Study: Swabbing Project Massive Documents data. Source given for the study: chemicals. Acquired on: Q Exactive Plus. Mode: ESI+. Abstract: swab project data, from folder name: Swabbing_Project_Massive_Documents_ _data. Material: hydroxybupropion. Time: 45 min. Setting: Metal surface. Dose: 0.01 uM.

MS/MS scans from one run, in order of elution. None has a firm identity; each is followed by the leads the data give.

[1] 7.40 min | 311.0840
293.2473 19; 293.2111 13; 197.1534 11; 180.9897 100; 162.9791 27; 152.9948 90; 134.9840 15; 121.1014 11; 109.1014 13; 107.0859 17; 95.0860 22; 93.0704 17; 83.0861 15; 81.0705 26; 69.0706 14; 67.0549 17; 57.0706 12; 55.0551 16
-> By mass alone: 107.0859 C8H11+, 95.0860 C7H11+, 93.0704 C7H9+, 81.0705 C6H9+, 67.0549 C5H7+. No confident formula. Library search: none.

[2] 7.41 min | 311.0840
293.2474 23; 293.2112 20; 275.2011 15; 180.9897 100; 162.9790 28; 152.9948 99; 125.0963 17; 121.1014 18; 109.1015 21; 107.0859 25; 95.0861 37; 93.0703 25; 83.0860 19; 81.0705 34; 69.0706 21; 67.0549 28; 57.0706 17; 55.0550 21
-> By mass alone: 107.0859 C8H11+, 95.0861 C7H11+, 93.0703 C7H9+, 81.0705 C6H9+, 67.0549 C5H7+. No confident formula. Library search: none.

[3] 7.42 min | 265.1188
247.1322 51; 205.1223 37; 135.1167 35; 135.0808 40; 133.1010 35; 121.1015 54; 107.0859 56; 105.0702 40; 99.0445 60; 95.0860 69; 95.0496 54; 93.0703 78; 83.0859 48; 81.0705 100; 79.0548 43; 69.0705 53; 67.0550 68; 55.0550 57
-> Ion C13H17N2O4+, likely [M+H]+ of C13H16N2O4; structure open. This scan alone may not settle the call.
Candidates for C13H16N2O4 [M+H]+, with the chance of each: 23% Phenylacetylglutamine, NC(=O)CCC(NC(=O)Cc1ccccc1)C(=O)O | 77% none of these

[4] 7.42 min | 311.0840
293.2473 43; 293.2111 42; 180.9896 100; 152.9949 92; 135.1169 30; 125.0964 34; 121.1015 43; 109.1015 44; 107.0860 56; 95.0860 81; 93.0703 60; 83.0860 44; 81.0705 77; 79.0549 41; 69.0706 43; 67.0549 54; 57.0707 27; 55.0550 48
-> By mass alone: 107.0860 C8H11+, 95.0860 C7H11+, 93.0703 C7H9+, 81.0705 C6H9+, 67.0549 C5H7+. No confident formula. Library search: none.

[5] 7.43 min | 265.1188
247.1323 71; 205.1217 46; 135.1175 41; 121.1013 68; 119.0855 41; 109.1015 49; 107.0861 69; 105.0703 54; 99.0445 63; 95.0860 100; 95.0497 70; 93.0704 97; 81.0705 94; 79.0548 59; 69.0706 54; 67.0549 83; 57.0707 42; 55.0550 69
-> Ion C13H17N2O4+, likely [M+H]+ of C13H16N2O4; structure open. This scan alone may not settle the call.
Candidates for C13H16N2O4 [M+H]+, with the chance of each: 23% Phenylacetylglutamine, NC(=O)CCC(NC(=O)Cc1ccccc1)C(=O)O | 77% none of these

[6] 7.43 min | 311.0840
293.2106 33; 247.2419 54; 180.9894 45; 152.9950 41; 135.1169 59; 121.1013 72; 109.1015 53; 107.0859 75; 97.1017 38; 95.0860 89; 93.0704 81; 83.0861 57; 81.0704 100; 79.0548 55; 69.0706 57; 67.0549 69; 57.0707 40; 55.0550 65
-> Formula candidates: C18H16O3P+ (79% of fragment height); C19H16ClO2+ (79% of fragment height). Top candidate: [M+H]+ of C18H15O3P. If C18H16O3P+: main product ions: 93.0704 C7H9+, 81.0704 C6H9+. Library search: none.

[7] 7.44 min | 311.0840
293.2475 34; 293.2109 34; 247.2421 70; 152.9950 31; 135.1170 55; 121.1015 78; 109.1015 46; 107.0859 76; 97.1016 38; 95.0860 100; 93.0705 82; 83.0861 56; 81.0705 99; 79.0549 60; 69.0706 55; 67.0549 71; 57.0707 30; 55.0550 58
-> Formula candidates: C18H16O3P+ (79% of fragment height); C19H16ClO2+ (79% of fragment height). Top candidate: [M+H]+ of C18H15O3P. If C18H16O3P+: main product ions: 93.0705 C7H9+, 81.0705 C6H9+. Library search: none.

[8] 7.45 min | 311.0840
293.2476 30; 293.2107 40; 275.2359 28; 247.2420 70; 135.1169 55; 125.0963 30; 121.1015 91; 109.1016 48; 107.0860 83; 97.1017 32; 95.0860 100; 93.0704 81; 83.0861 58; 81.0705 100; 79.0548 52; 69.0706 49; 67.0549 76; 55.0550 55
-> By mass alone: 107.0860 C8H11+, 95.0860 C7H11+, 93.0704 C7H9+, 81.0705 C6H9+, 67.0549 C5H7+. Formula candidates: C19H16ClO2+ (83% of fragment height); C18H16O3P+ (83% of fragment height). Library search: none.

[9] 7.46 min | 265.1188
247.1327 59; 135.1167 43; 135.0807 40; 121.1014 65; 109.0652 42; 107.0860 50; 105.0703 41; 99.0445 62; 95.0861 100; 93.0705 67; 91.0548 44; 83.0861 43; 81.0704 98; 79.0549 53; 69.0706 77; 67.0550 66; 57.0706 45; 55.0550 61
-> Ion C13H17N2O4+, likely [M+H]+ of C13H16N2O4; structure open. This scan alone may not settle the call.
Candidates for C13H16N2O4 [M+H]+, with the chance of each: 23% Phenylacetylglutamine, NC(=O)CCC(NC(=O)Cc1ccccc1)C(=O)O | 77% none of these

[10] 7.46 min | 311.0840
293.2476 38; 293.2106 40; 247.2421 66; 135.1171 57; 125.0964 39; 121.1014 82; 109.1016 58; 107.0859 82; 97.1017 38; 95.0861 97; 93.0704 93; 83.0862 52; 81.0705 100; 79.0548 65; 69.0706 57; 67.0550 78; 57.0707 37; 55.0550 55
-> By mass alone: 107.0859 C8H11+, 95.0861 C7H11+, 93.0704 C7H9+, 81.0705 C6H9+, 67.0550 C5H7+. Formula candidates: C19H16ClO2+ (83% of fragment height); C18H16O3P+ (83% of fragment height). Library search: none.

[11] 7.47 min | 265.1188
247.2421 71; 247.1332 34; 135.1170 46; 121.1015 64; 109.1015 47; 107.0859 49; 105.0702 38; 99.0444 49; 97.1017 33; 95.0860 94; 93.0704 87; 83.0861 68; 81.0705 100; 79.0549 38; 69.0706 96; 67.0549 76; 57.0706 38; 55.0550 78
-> Ion C13H17N2O4+, likely [M+H]+ of C13H16N2O4; structure open. This scan alone may not settle the call.
Candidates for C13H16N2O4 [M+H]+, with the chance of each: 23% Phenylacetylglutamine, NC(=O)CCC(NC(=O)Cc1ccccc1)C(=O)O | 77% none of these

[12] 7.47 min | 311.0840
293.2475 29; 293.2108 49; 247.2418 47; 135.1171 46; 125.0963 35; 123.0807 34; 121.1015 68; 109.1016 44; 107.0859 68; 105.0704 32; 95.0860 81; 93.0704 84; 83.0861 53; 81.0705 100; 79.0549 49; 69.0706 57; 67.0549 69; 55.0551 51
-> By mass alone: 107.0859 C8H11+, 95.0860 C7H11+, 93.0704 C7H9+, 81.0705 C6H9+, 67.0549 C5H7+. Formula candidates: C19H16ClO2+ (83% of fragment height); C18H16O3P+ (83% of fragment height). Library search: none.

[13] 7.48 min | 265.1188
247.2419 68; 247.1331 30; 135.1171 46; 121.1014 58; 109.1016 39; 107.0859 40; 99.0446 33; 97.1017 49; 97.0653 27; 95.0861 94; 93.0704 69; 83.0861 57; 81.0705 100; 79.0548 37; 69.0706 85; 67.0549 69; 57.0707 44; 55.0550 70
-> Ion C13H17N2O4+, likely [M+H]+ of C13H16N2O4; structure open. This scan alone may not settle the call.
Candidates for C13H16N2O4 [M+H]+, with the chance of each: 23% Phenylacetylglutamine, NC(=O)CCC(NC(=O)Cc1ccccc1)C(=O)O | 77% none of these

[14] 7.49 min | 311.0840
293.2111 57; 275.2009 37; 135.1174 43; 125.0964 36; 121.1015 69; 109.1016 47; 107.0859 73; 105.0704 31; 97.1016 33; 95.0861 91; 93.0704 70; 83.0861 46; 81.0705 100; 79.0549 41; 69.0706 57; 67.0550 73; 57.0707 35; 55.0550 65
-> By mass alone: 107.0859 C8H11+, 95.0861 C7H11+, 93.0704 C7H9+, 81.0705 C6H9+, 67.0550 C5H7+. Formula candidates: C19H16ClO2+ (87% of fragment height); C18H16O3P+ (87% of fragment height). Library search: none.

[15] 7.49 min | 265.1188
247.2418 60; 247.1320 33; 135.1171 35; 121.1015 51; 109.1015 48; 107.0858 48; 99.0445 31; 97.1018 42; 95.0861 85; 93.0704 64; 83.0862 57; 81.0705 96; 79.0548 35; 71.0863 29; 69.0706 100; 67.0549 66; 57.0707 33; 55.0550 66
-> Ion C13H17N2O4+, likely [M+H]+ of C13H16N2O4; structure open. This scan alone may not settle the call.
Candidates for C13H16N2O4 [M+H]+, with the chance of each: 23% Phenylacetylglutamine, NC(=O)CCC(NC(=O)Cc1ccccc1)C(=O)O | 77% none of these
